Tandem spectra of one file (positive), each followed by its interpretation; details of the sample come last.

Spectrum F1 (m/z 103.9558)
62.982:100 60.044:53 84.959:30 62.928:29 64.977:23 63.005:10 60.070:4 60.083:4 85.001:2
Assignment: Likely inorganic or metal-containing ion. Confidence 0.80. Eluted at 14.6 min.

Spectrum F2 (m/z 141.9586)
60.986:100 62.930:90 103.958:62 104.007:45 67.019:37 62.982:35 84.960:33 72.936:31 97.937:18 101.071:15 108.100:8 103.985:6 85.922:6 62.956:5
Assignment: Likely inorganic or metal-containing ion. Confidence 0.80. Eluted at 14.6 min.

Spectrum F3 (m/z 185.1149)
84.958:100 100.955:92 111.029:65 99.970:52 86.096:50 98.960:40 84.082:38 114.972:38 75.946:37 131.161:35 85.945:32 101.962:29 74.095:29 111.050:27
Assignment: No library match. No confident formula. Eluted at 14.6 min.

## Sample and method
Organism: Homo sapiens
Mass spectrometer: 6540 Q-TOF LC/MS
Treatment: unstimulated control
Material: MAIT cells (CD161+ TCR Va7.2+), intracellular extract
Time: 16 h
Project: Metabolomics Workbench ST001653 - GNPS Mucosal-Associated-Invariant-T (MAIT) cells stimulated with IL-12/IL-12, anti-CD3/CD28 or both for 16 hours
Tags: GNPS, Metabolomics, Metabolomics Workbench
